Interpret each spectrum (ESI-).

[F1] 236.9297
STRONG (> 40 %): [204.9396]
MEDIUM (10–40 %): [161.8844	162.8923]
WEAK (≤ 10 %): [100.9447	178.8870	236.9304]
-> Likely inorganic or metal-containing ion. Confidence 0.80. Retention 2285 s. Collision energy 21.5.

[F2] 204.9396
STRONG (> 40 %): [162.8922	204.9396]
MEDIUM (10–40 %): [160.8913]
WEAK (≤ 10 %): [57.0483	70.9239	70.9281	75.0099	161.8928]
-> Likely inorganic or metal-containing ion. Confidence 0.80. Retention 2283 s. Collision energy 21.5.

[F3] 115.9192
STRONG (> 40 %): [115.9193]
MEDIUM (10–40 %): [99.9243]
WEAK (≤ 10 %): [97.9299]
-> Likely inorganic or metal-containing ion. A better scan would help confirm this. Confidence 0.78. Retention 2283 s. Collision energy 21.5.

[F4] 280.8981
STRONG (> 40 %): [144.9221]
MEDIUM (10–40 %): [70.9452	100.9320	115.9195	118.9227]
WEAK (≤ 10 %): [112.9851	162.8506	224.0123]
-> Likely inorganic or metal-containing ion. Confidence 0.80. Retention 2282 s. Collision energy 21.5.

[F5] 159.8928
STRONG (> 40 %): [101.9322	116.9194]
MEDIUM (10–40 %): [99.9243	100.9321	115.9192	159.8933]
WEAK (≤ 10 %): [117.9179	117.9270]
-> Likely inorganic or metal-containing ion. Confidence 0.80. The spectrum may be mixed. Retention 2283 s. Collision energy 21.5.

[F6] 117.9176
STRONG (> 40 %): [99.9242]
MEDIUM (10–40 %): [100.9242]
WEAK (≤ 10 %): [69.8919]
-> Likely inorganic or metal-containing ion. Confidence 0.80. The spectrum may be mixed. Retention 2281 s. Collision energy 21.5.

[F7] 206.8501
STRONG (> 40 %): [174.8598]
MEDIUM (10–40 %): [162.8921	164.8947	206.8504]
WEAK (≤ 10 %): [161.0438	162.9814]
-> Likely inorganic or metal-containing ion. Confidence 0.80. Retention 2286 s. Collision energy 21.5.

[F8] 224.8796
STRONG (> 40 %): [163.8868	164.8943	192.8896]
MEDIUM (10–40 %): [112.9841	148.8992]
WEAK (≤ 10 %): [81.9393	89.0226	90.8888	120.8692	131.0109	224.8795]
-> Likely inorganic or metal-containing ion. Confidence 0.80. Retention 2283 s. Collision energy 21.5.

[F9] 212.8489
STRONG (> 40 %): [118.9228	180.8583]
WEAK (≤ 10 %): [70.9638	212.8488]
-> Likely inorganic or metal-containing ion. Confidence 0.80. The spectrum may be mixed. Retention 2285 s. Collision energy 21.5.

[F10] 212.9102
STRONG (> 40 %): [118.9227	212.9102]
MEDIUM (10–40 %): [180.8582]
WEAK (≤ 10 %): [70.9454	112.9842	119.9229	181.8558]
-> Likely inorganic or metal-containing ion. Confidence 0.80. Retention 2281 s. Collision energy 21.5.

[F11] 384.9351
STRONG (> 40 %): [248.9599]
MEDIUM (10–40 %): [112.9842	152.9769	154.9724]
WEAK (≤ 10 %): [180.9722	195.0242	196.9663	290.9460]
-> Likely inorganic or metal-containing ion. Confidence 0.80. Retention 2283 s. Collision energy 21.5.

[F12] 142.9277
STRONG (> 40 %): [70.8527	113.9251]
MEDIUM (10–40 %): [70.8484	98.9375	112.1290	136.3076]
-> Likely inorganic or metal-containing ion. A better scan would help confirm this. Confidence 0.78. The spectrum may be mixed. Retention 2285 s. Collision energy 21.5.

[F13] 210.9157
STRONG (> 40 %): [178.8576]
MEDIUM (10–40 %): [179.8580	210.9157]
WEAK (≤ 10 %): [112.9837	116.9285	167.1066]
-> Likely inorganic or metal-containing ion. Confidence 0.80. The spectrum may be mixed. Retention 2284 s. Collision energy 21.5.

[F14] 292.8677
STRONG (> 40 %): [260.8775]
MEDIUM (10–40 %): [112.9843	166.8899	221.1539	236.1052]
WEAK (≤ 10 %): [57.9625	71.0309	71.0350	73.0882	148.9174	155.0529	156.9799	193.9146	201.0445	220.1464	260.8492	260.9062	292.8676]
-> Likely inorganic or metal-containing ion. Confidence 0.80. Retention 2287 s. Collision energy 21.5.

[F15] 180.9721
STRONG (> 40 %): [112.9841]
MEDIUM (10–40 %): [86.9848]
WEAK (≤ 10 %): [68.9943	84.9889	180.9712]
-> Likely inorganic or metal-containing ion. Confidence 0.80. Retention 2283 s. Collision energy 21.5.

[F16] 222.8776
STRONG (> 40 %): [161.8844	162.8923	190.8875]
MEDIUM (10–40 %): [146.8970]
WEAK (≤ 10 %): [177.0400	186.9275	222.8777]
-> Likely inorganic or metal-containing ion. Confidence 0.80. Retention 2282 s. Collision energy 21.5.

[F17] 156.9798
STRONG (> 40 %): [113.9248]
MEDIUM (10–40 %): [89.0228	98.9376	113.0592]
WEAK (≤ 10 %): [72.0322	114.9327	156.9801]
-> Likely inorganic or metal-containing ion. Confidence 0.80. Retention 2287 s. Collision energy 21.5.

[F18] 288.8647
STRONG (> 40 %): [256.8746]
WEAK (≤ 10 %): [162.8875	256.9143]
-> Likely inorganic or metal-containing ion. A better scan would help confirm this. Confidence 0.78. Retention 2287 s. Collision energy 21.5.

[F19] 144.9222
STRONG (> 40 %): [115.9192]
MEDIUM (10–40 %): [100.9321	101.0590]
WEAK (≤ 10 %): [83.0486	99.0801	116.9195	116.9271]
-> Likely inorganic or metal-containing ion. Confidence 0.80. Retention 2284 s. Collision energy 21.5.

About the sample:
Source: Solanum lycopersicum
Instrument: Thermo Q Exactive Plus Orbitrap
This injection: method: C30 reversed phase, negative mode; treatment: hypoxia (48 h waterlogging); strain: Moneymaker; extract: isopropanol/chloroform/methanol lipid extraction; material: roots; chromatography: Reversed phase; Thermo Accucore C30 (150 x 2.1mm,2.6um)
Title: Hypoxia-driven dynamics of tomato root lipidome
